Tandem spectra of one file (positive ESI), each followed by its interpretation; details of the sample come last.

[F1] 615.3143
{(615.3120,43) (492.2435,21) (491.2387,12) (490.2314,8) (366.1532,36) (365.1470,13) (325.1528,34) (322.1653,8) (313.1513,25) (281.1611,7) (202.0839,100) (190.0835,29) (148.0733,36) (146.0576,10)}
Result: [M+Na]+ of C33H44N4O6; best candidate, uncertain: Urobilinogen, CCC1=C(C)C(Cc2[nH]c(Cc3[nH]c(CC4NC(=O)C(C)=C4CC)c(C)c3CCC(=O)O)c(CCC(=O)O)c2C)NC1=O. Likely class: Tetrapyrroles and derivatives. Confidence 0.68. Elutes at 232 s.
Chance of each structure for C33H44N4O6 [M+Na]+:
- Urobilinogen, CCC1=C(C)C(Cc2[nH]c(Cc3[nH]c(CC4NC(=O)C(C)=C4CC)c(C)c3CCC(=O)O)c(CCC(=O)O)c2C)NC1=O, p=68%
- CCC1=C(C)C(Cc2[nH]c(Cc3[nH]c(CC4NC(=O)C(CC)=C4C)c(C)c3CCC(=O)O)c(CCC(=O)O)c2C)NC1=O, p=8%
- other, p=24%
Assigned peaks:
- m/z 146.0576 C7H9NNaO+
- m/z 148.0733 C7H11NNaO+
- m/z 190.0835 C9H13NNaO2+
- m/z 202.0839 C10H13NNaO2+
- m/z 281.1611 C13H21N4O3+
- m/z 322.1653 C17H24NO5+
- m/z 325.1528 C17H22N2NaO3+
- m/z 365.1470 C19H22N2NaO4+
- m/z 366.1532 C16H22N4O6+•
- m/z 490.2314 C26H33N3NaO5+ (loss of C7H11NO)
- m/z 615.3120 C33H44N4NaO6+ precursor

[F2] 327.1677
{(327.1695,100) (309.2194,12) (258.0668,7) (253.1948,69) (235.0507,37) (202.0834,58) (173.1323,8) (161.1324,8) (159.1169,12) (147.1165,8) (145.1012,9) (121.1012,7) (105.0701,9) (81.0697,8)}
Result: Ion formula probably C17H24N2NaO3+. This scan alone may not settle the call. Elutes at 237 s.

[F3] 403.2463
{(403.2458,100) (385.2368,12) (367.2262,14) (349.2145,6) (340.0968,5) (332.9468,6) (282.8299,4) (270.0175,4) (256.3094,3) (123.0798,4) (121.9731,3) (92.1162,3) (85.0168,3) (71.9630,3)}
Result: Composition C24H35O5+; not identified further. This scan alone may not settle the call. Elutes at 237 s.

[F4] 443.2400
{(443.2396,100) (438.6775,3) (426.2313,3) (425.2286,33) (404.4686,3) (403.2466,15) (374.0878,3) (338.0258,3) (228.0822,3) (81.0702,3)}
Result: C24H36NaO6+; most likely C24H36O6 as [M+Na]+. No structure assigned. Confidence 0.80. Elutes at 238 s.
Assigned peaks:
- m/z 81.0702 C6H9+
- m/z 425.2286 C24H34NaO5+ (loss of H2O)
- m/z 443.2396 C24H36NaO6+ precursor

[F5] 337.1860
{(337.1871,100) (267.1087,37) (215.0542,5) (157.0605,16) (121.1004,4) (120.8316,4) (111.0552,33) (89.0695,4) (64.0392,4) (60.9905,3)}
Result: Small ions: 157.0605 C6H9N2O3+, 111.0552 C5H7N2O+. Ranked ion formulas (unconfirmed): C16H25N4O4+, score 0.18. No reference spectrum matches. Elutes at 239 s.

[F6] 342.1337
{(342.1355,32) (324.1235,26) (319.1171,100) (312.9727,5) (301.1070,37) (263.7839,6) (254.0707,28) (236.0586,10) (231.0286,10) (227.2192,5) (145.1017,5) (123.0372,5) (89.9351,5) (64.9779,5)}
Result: Mass differences fit H2O to 324.1235. Small ions: 145.1017 C11H13+. No formula scored well. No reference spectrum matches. Elutes at 240 s.

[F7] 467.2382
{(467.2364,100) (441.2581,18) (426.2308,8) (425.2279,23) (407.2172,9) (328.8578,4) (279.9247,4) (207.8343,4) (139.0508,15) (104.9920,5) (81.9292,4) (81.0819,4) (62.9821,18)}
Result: Mass differences fit C2H2O to 425.2279, C2H4O2 to 407.2172. No formula scored well. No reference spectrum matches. Elutes at 241 s.

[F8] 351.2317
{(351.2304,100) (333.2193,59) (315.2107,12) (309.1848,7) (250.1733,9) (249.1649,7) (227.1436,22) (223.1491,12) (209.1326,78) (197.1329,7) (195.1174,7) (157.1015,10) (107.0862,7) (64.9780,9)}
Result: Ion formula probably C24H31O2+. Confidence 0.73. Elutes at 243 s.
Chance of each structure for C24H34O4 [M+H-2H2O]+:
- 12alpha-hydroxy-3-oxochola-4,6-dien-24-oate, CC(CCC(=O)O)C1CCC2C3C=CC4=CC(=O)CCC4(C)C3CC(O)C12C, p=14%
- other, p=86%
Assigned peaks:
- m/z 107.0862 C8H11+
- m/z 157.1015 C12H13+ (loss of C12H18O2)
- m/z 195.1174 C15H15+ (loss of C9H16O2)
- m/z 197.1329 C15H17+ (loss of C9H14O2)
- m/z 209.1326 C16H17+ (loss of C8H14O2)
- m/z 227.1436 C16H19O+ (loss of C8H12O)
- m/z 309.1848 C21H25O2+ (loss of C3H6)
- m/z 315.2107 C24H27+ (loss of 2 H2O)
- m/z 351.2304 C24H31O2+ precursor

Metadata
Species: Rattus
MS platform: Q Exactive
Preparation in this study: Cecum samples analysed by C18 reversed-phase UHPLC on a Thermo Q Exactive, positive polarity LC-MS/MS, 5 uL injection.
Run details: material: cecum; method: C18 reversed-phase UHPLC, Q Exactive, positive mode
Data set: SEED - Rat Cecum
Repository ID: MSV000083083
